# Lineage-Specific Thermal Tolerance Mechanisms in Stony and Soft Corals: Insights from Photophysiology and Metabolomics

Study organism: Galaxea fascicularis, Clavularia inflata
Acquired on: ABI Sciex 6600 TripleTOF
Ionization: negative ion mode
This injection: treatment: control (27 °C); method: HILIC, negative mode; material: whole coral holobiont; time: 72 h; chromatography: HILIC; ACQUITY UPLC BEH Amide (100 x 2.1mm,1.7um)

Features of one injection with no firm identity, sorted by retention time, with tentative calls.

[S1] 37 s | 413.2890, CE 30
**ABUNDANT (over 50%)** 293.1759 325.2017 [C18H29O5- loss of C5H12O]
**LESS ABUNDANT (10 to 50%)** 321.2423 [C20H33O3- loss of C3H8O3] 345.2428 [C22H33O3- loss of CH8O3] 249.1850 [C16H25O2-] 241.1806 [C14H25O3-] 211.1337 [C12H19O3-] 239.1652 [C14H23O3-]
**LOW ABUNDANCE (up to 10%)** 255.1592 [C14H23O4-] 167.1430 [C11H19O-] 169.1222 [C10H17O2-] 265.1796 [C16H25O3-] 363.2537 [C22H35O4- loss of CH6O2] 283.2259 [C17H31O3-]
Annotation: Ion formula probably C23H41O6-. Estimated probability 0.59.

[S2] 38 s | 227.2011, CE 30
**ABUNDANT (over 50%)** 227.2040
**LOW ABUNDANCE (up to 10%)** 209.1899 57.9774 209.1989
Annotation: C14H27O2-; most likely C14H28O2 as [M-H]-. No structure assigned.

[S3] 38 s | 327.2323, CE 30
**ABUNDANT (over 50%)** 59.0142 [C2H3O2-]
**LESS ABUNDANT (10 to 50%)** 283.2374 135.1178 [C10H15-]
**LOW ABUNDANCE (up to 10%)** 327.2296 [precursor] 121.1008 [C9H13-] 229.1970 [C17H25- loss of C5H6O2] 175.1494 [C13H19-] 295.1858 255.2089 [C19H27- loss of C3H4O2] 303.2344 147.1151 149.1335 [C11H17-] 161.1336 281.2475
Annotation: A weak lead: FA 22:6, C22H32O2, [M-H]-. Estimated probability 0.51.

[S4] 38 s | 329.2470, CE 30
**ABUNDANT (over 50%)** 329.2480 [precursor] 59.0141 [C2H3O2-]
**LESS ABUNDANT (10 to 50%)** 285.2539 311.2402 [C22H31O- loss of H2O] 251.2001 [C16H27O2- loss of C6H6]
**LOW ABUNDANCE (up to 10%)** 181.1217 [C11H17O2-] 183.0089 231.2109 [C17H27- loss of C5H6O2] 135.1159 [C10H15-] 205.1168 255.2233 327.2333 71.0148 [C3H3O2-] 121.1018 [C9H13-]
Annotation: C22H33O2-; most likely C22H34O2 as [M-H]-. No structure assigned. Class: Fatty Acyls. Estimated probability 0.89.

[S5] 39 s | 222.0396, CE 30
**ABUNDANT (over 50%)** 66.0001 [C3NO-]
**LESS ABUNDANT (10 to 50%)** 222.0418 [precursor] 90.0365 [C6H4N-] 45.0043 97.0321
**LOW ABUNDANCE (up to 10%)** 41.0033
Annotation: Ion formula probably C10H8NO5-. This scan alone may not settle the call. Estimated probability 0.84.

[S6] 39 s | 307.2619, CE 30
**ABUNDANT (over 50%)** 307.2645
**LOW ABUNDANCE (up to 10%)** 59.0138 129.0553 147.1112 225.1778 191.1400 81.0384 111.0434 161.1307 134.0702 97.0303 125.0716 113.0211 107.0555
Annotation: Small ions: 59.0138 C2H3O2-.

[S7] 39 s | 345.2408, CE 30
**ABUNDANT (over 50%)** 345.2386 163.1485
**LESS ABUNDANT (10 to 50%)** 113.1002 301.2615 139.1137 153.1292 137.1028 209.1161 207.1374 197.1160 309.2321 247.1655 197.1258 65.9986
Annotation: Ion formula probably C22H33O3-. Another ion of the same compound would help confirm this.

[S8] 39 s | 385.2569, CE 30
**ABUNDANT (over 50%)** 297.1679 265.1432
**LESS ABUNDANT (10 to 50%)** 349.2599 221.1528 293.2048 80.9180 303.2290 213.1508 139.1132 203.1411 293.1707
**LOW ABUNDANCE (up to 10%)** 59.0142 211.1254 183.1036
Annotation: Small ions: 59.0142 C2H3O2-.

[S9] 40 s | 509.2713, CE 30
**ABUNDANT (over 50%)** 253.0941 [C9H17O8-]
**LESS ABUNDANT (10 to 50%)** 273.1869 [C18H25O2-] 229.1968 [C17H25-]
**LOW ABUNDANCE (up to 10%)** 161.0457 [C6H9O5-] 255.2312 [C16H31O2-] 175.1494 179.0559 119.0353
Annotation: Probably MGMG 18:5, C27H42O9, as [M-H]-. Estimated probability 0.80.

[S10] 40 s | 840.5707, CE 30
**ABUNDANT (over 50%)** 766.5351 [C43H77NO8P- loss of C3H6O2]
**LESS ABUNDANT (10 to 50%)** 752.5566 [C43H79NO7P- loss of C3H4O3] 764.5568 [C44H79NO7P- loss of C2H4O3]
**LOW ABUNDANCE (up to 10%)** 840.5819 [precursor] 705.4825 [C41H70O7P-] 790.5373 826.5977 303.2303 [C20H31O2-] 780.5800 719.4789 749.5314 301.2138 778.5488 706.5084
Annotation: Probably PC O-36:5;O, C44H80NO8P, as [M+CH3COO]-. This scan alone may not settle the call. Estimated probability 0.76.

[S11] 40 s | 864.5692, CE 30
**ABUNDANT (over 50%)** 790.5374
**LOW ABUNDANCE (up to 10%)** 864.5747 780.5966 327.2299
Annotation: A weak lead: PC 38:6, C46H80NO8P, [M+CH3COO]-. Estimated probability 0.54.

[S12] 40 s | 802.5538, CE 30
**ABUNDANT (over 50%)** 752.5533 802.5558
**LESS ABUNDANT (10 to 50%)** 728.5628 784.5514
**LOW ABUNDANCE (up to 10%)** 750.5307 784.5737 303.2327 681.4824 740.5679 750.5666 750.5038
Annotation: Precursor loses H2O to 784.5514, C2H2O3 to 728.5628.

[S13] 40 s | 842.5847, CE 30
**ABUNDANT (over 50%)** 766.5732 768.5515 [C43H79NO8P- loss of C3H6O2]
**LESS ABUNDANT (10 to 50%)** 707.5004 750.5410 [C43H77NO7P- loss of C3H8O3] 842.5877 [precursor] 782.6002 708.5037 780.5486 [C44H79NO8P- loss of C2H6O2] 681.4797
**LOW ABUNDANCE (up to 10%)** 751.5590 [C44H80O7P- loss of C2H5NO3] 810.5753 782.6220 792.5380 765.5426
Annotation: Ion formula probably C46H85NO10P-. Class: Glycerophospholipids. Estimated probability 0.61.

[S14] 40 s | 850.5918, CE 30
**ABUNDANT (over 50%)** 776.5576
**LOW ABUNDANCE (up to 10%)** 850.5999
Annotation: Probably PC O-38:6, C46H82NO7P, as [M+CH3COO]-. Estimated probability 0.88.

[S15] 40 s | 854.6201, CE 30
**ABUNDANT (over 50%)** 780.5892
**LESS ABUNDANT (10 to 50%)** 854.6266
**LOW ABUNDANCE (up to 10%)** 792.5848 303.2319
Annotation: C48H89NO9P-; most likely C46H86NO7P as [M+CH3COO]-. No structure assigned. Class: Glycerophospholipids. Estimated probability 0.84.
